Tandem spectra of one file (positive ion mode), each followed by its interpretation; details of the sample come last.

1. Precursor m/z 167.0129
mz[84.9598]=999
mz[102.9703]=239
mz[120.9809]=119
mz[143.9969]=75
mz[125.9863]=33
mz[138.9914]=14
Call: Reads as inorganic or metal-containing ion. Retention 38 s.

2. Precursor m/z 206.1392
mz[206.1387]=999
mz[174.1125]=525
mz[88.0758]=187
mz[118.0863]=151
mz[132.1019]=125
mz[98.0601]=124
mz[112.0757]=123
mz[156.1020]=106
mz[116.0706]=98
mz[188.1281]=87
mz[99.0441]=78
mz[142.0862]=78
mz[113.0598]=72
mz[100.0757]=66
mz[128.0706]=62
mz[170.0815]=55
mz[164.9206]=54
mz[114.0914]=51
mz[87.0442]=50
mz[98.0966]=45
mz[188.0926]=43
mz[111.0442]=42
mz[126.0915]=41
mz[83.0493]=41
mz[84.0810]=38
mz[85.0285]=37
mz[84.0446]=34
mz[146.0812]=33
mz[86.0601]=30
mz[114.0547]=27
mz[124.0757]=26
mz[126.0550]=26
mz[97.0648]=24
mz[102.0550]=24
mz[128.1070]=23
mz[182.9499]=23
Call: Tentatively 4-(dimethylamino)-2-methoxy-6-methyloxane-3,5-diol, COC1OC(C)C(O)C(N(C)C)C1O or a related isomer (C9H19NO4, [M+H]+). Retention 42 s.
Possible structures for C9H19NO4 [M+H]+ (probability): 4-(dimethylamino)-2-methoxy-6-methyloxane-3,5-diol, COC1OC(C)C(O)C(N(C)C)C1O: 14%; other: 86%
Peak formulas, by exact mass: 206.1387 precursor; 188.1281 C9H18NO3+; 174.1125 C8H16NO3+; 156.1020 C8H14NO2+; 146.0812 C6H12NO3+; 142.0862 C7H12NO2+; 132.1019 C6H14NO2+; 128.1070 C7H14NO+; 128.0706 C6H10NO2+; 126.0915 C7H12NO+; 126.0550 C6H8NO2+; 124.0757 C7H10NO+; 118.0863 C5H12NO2+; 116.0706 C5H10NO2+; 114.0914 C6H12NO+; 113.0598 C6H9O2+; 112.0757 C6H10NO+; 111.0442 C6H7O2+; 102.0550 C4H8NO2+; 100.0757 C5H10NO+; 99.0441 C5H7O2+; 98.0966 C6H12N+; 98.0601 C5H8NO+; 97.0648 C6H9O+; 88.0758 C4H10NO+; 87.0442 C4H7O2+; 86.0601 C4H8NO+; 85.0285 C4H5O2+; 84.0810 C5H10N+; 84.0446 C4H6NO+; 83.0493 C5H7O+

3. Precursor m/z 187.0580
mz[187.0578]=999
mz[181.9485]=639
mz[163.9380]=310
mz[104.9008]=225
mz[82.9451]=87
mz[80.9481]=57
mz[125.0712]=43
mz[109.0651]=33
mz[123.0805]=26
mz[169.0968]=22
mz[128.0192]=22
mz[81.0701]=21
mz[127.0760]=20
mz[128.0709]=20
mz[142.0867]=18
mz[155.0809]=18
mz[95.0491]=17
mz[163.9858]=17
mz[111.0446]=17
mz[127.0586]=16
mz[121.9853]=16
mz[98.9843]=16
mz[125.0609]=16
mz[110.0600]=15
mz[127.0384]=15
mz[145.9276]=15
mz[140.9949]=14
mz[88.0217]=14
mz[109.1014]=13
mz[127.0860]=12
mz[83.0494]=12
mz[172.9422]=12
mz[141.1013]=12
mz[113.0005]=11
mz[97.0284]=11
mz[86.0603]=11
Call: Ion formula probably C6H12NaO5+. Some main peaks are unassigned, so the spectrum may be mixed. Retention 43 s.

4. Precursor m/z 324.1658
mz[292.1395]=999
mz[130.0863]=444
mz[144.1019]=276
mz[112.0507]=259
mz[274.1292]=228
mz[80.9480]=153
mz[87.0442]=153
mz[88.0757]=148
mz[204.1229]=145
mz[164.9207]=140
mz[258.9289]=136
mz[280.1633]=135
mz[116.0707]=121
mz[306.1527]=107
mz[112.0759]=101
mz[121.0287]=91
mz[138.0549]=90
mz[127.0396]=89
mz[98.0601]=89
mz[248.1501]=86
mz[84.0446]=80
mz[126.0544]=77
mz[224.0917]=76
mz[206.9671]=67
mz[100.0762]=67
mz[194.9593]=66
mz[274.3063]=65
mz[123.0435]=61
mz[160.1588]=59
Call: C13H26NO8+; most likely C13H25NO8 as [M+H]+. No structure assigned. This scan alone may not settle the call. Retention 43 s.
Peak formulas, by exact mass: 292.1395 C12H22NO7+; 274.1292 C12H20NO6+; 248.1501 C11H22NO5+; 224.0917 C11H14NO4+; 204.1229 C9H18NO4+; 144.1019 C7H14NO2+; 138.0549 C7H8NO2+; 130.0863 C6H12NO2+; 127.0396 C6H7O3+; 126.0544 C6H8NO2+; 123.0435 C7H7O2+; 121.0287 C7H5O2+; 116.0707 C5H10NO2+; 112.0759 C6H10NO+; 100.0762 C5H10NO+; 98.0601 C5H8NO+; 88.0757 C4H10NO+; 87.0442 C4H7O2+; 84.0446 C4H6NO+

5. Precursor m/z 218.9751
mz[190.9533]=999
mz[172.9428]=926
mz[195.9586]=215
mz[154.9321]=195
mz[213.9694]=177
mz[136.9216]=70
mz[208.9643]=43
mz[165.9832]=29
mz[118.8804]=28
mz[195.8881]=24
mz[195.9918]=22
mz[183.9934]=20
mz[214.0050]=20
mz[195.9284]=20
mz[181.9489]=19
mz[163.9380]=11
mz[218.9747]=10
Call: Reads as inorganic or metal-containing ion. Retention 46 s.

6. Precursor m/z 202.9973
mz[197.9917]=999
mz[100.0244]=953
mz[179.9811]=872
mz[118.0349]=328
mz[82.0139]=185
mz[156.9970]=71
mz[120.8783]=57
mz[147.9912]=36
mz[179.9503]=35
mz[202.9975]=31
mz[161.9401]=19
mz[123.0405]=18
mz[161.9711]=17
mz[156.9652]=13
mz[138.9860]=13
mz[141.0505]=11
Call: Probably not a sample metabolite as such: magnesium adduct ion, MgC4H7N2O4S+. Retention 49 s.

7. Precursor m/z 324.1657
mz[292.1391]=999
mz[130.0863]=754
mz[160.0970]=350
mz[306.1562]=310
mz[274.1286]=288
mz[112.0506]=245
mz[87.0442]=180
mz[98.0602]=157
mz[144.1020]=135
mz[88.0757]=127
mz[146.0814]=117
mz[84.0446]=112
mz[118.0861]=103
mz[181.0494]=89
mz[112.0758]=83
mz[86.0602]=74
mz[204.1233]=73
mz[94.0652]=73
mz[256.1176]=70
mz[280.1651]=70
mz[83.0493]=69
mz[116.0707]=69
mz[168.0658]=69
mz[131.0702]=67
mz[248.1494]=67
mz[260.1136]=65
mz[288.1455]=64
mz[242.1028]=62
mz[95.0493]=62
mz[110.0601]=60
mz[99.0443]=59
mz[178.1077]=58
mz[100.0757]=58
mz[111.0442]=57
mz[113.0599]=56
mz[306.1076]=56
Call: C13H26NO8+; most likely C13H25NO8 as [M+H]+. No structure assigned. This scan alone may not settle the call. Retention 53 s.
Peak formulas, by exact mass: 292.1391 C12H22NO7+; 274.1286 C12H20NO6+; 260.1136 C11H18NO6+; 256.1176 C12H18NO5+; 248.1494 C11H22NO5+; 242.1028 C11H16NO5+; 204.1233 C9H18NO4+; 178.1077 C7H16NO4+; 168.0658 C8H10NO3+; 160.0970 C7H14NO3+; 146.0814 C6H12NO3+; 144.1020 C7H14NO2+; 131.0702 C6H11O3+; 130.0863 C6H12NO2+; 118.0861 C5H12NO2+; 116.0707 C5H10NO2+; 113.0599 C6H9O2+; 112.0758 C6H10NO+; 111.0442 C6H7O2+; 110.0601 C6H8NO+; 100.0757 C5H10NO+; 99.0443 C5H7O2+; 98.0602 C5H8NO+; 95.0493 C6H7O+; 94.0652 C6H8N+; 88.0757 C4H10NO+; 87.0442 C4H7O2+; 86.0602 C4H8NO+; 84.0446 C4H6NO+; 83.0493 C5H7O+

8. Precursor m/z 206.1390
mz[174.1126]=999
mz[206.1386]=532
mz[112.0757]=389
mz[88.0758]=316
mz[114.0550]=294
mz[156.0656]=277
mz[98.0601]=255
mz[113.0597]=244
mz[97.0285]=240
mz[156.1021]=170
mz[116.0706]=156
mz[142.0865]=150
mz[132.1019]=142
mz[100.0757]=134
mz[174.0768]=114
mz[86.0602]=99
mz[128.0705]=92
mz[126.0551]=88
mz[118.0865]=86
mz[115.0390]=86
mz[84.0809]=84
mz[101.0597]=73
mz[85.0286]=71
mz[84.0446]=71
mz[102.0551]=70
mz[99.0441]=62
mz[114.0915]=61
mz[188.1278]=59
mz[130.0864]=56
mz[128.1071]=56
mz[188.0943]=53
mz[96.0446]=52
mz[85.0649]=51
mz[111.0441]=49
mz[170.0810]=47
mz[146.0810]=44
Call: Tentatively 4-(dimethylamino)-2-methoxy-6-methyloxane-3,5-diol, COC1OC(C)C(O)C(N(C)C)C1O or a related isomer (C9H19NO4, [M+H]+). Retention 54 s.
Possible structures for C9H19NO4 [M+H]+ (probability): 4-(dimethylamino)-2-methoxy-6-methyloxane-3,5-diol, COC1OC(C)C(O)C(N(C)C)C1O: 18%; other: 82%
Peak formulas, by exact mass: 206.1386 precursor; 188.1278 C9H18NO3+; 174.1126 C8H16NO3+; 156.1021 C8H14NO2+; 146.0810 C6H12NO3+; 142.0865 C7H12NO2+; 132.1019 C6H14NO2+; 130.0864 C6H12NO2+; 128.1071 C7H14NO+; 128.0705 C6H10NO2+; 126.0551 C6H8NO2+; 118.0865 C5H12NO2+; 116.0706 C5H10NO2+; 114.0915 C6H12NO+; 113.0597 C6H9O2+; 112.0757 C6H10NO+; 111.0441 C6H7O2+; 102.0551 C4H8NO2+; 101.0597 C5H9O2+; 100.0757 C5H10NO+; 99.0441 C5H7O2+; 98.0601 C5H8NO+; 97.0285 C5H5O2+; 96.0446 C5H6NO+; 88.0758 C4H10NO+; 86.0602 C4H8NO+; 85.0649 C5H9O+; 85.0286 C4H5O2+; 84.0809 C5H10N+; 84.0446 C4H6NO+

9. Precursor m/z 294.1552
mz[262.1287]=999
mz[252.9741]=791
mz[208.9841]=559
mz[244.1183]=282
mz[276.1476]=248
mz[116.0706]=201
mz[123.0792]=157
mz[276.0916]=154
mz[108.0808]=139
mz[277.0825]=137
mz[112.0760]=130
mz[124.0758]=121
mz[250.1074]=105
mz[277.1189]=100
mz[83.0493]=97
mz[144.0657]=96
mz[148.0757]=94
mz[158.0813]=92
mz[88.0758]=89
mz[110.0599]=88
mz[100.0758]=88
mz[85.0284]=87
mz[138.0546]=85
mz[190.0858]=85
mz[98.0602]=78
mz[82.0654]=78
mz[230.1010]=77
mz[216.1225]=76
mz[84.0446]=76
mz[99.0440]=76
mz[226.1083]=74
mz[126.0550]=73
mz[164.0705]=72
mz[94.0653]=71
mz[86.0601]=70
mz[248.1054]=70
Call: Ion formula probably C12H24NO7+. Retention 55 s.

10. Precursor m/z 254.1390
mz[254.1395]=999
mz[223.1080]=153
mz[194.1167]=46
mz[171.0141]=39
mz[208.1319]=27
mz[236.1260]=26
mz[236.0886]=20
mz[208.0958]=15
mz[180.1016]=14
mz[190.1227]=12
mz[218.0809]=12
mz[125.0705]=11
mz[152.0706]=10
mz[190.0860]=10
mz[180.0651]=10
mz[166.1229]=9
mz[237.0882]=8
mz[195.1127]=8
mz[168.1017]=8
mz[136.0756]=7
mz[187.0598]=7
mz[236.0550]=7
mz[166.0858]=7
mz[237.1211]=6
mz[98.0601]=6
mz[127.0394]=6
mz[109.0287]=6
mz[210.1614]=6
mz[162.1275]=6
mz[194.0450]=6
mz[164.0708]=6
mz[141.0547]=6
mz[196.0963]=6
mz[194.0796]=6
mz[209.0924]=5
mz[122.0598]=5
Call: The ion is C13H20NO4+. Another ion of the same compound would help confirm this. Retention 58 s.

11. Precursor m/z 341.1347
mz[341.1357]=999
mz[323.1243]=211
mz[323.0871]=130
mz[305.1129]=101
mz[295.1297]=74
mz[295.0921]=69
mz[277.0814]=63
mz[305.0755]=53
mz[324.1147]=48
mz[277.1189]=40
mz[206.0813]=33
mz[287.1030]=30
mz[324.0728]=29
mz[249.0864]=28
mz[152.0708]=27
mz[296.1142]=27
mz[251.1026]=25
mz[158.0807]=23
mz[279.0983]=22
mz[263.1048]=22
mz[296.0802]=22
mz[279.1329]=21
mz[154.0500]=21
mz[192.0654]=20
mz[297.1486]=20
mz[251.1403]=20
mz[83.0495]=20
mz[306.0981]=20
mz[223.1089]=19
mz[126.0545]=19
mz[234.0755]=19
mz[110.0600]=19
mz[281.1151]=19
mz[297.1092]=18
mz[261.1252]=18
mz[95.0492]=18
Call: C15H21N2O7+; most likely C15H20N2O7 as [M+H]+. No structure assigned. Retention 61 s.
Peak formulas, by exact mass: 341.1357 precursor; 323.1243 C15H19N2O6+; 306.0981 C15H16NO6+; 305.1129 C15H17N2O5+; 297.1092 C13H17N2O6+; 295.1297 C14H19N2O5+; 295.0921 C13H15N2O6+; 287.1030 C15H15N2O4+; 279.0983 C13H15N2O5+; 277.1189 C14H17N2O4+; 277.0814 C13H13N2O5+; 251.1026 C12H15N2O4+; 249.0864 C12H13N2O4+; 234.0755 C12H12NO4+; 206.0813 C11H12NO3+; 192.0654 C10H10NO3+; 158.0807 C7H12NO3+; 154.0500 C7H8NO3+; 152.0708 C8H10NO2+; 126.0545 C6H8NO2+; 110.0600 C6H8NO+; 95.0492 C6H7O+; 83.0495 C5H7O+

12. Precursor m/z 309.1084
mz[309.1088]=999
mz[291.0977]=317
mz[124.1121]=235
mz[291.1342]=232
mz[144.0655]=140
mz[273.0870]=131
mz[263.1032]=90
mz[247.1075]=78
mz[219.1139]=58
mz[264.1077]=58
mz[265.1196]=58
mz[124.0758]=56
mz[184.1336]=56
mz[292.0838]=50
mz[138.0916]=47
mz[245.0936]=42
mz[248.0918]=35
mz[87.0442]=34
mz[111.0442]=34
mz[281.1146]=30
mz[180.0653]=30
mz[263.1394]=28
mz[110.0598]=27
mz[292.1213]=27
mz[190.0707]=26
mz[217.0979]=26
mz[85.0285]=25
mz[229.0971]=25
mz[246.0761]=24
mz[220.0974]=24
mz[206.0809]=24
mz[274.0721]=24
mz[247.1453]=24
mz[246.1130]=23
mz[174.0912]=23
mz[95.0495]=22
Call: C14H17N2O6+; most likely C14H16N2O6 as [M+H]+. No structure assigned. Retention 71 s.
Peak formulas, by exact mass: 309.1088 precursor; 291.0977 C14H15N2O5+; 273.0870 C14H13N2O4+; 263.1032 C13H15N2O4+; 248.0918 C13H14NO4+; 247.1075 C13H15N2O3+; 246.0761 C13H12NO4+; 229.0971 C13H13N2O2+; 220.0974 C12H14NO3+; 219.1139 C12H15N2O2+; 217.0979 C12H13N2O2+; 206.0809 C11H12NO3+; 190.0707 C7H12NO5+; 180.0653 C9H10NO3+; 174.0912 C11H12NO+; 144.0655 C6H10NO3+; 138.0916 C8H12NO+; 124.1121 C8H14N+; 124.0758 C7H10NO+; 111.0442 C6H7O2+; 110.0598 C6H8NO+; 95.0495 C6H7O+; 87.0442 C4H7O2+; 85.0285 C4H5O2+

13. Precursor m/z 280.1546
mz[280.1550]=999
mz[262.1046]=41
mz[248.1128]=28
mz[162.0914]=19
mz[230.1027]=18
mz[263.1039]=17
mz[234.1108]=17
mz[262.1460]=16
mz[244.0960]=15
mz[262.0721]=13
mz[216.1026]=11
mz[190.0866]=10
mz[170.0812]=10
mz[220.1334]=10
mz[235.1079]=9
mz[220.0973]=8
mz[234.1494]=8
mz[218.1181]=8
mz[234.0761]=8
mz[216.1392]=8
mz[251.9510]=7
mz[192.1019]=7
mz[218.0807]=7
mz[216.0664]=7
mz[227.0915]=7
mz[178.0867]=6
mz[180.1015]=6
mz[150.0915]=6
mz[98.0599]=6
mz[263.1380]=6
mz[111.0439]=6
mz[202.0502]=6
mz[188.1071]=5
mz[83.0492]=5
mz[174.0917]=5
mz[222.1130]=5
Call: Ion formula probably C15H22NO4+. Retention 73 s.

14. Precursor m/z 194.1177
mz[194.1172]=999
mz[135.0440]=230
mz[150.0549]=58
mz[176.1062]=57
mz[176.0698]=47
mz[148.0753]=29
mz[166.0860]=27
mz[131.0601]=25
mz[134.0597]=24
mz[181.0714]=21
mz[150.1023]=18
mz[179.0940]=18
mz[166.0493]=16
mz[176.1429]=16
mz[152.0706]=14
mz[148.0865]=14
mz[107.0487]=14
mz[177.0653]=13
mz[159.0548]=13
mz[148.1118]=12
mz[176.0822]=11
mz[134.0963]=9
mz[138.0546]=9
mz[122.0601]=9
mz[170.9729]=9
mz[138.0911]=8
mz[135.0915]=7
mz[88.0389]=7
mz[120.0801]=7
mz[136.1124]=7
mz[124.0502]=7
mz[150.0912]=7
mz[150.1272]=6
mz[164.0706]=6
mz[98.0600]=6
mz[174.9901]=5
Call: C11H16NO2+; most likely C11H15NO2 as [M+H]+. No structure assigned. Retention 78 s.
Peak formulas, by exact mass: 194.1172 precursor; 176.1062 C11H14NO+; 166.0860 C9H12NO2+; 152.0706 C8H10NO2+; 150.0549 C8H8NO2+; 148.1118 C10H14N+; 148.0753 C9H10NO+; 138.0546 C7H8NO2+; 135.0440 C8H7O2+; 134.0963 C9H12N+; 134.0597 C8H8NO+; 107.0487 C7H7O+

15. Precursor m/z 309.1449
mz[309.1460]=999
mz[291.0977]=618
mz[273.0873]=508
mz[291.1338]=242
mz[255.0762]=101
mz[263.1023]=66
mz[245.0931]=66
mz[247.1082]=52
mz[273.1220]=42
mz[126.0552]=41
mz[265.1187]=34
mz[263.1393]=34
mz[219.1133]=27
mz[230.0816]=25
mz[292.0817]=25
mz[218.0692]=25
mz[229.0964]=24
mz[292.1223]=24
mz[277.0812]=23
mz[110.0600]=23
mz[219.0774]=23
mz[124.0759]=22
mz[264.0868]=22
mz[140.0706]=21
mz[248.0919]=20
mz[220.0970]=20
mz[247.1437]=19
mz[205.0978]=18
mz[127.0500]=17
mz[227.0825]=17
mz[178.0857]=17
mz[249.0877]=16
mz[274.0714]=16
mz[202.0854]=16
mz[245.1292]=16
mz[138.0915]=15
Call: The ion is C15H21N2O5+. This scan alone may not settle the call. Retention 82 s.

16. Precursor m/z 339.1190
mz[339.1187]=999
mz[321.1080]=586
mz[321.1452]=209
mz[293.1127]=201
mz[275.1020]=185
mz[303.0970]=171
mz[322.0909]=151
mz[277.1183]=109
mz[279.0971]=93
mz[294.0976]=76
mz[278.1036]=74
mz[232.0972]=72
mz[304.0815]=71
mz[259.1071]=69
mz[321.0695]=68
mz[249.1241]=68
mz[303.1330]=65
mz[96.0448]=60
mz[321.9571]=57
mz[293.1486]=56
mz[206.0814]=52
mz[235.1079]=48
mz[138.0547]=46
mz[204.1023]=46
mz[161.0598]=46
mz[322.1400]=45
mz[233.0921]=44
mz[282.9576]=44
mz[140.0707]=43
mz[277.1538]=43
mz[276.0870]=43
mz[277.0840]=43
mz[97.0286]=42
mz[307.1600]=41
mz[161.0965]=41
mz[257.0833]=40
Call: C15H19N2O7+; most likely C15H18N2O7 as [M+H]+. No structure assigned. Retention 82 s.
Peak formulas, by exact mass: 339.1187 precursor; 321.1080 C15H17N2O6+; 304.0815 C15H14NO6+; 303.0970 C15H15N2O5+; 294.0976 C14H16NO6+; 293.1127 C14H17N2O5+; 279.0971 C13H15N2O5+; 277.1183 C14H17N2O4+; 276.0870 C14H14NO5+; 275.1020 C14H15N2O4+; 259.1071 C14H15N2O3+; 249.1241 C13H17N2O3+; 235.1079 C12H15N2O3+; 233.0921 C12H13N2O3+; 232.0972 C13H14NO3+; 206.0814 C11H12NO3+; 204.1023 C12H14NO2+; 161.0965 C11H13O+; 161.0598 C10H9O2+; 140.0707 C7H10NO2+; 138.0547 C7H8NO2+; 97.0286 C5H5O2+; 96.0448 C5H6NO+

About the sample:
Source given for the study: environmental samples
Mass spectrometer: Q Exactive
Study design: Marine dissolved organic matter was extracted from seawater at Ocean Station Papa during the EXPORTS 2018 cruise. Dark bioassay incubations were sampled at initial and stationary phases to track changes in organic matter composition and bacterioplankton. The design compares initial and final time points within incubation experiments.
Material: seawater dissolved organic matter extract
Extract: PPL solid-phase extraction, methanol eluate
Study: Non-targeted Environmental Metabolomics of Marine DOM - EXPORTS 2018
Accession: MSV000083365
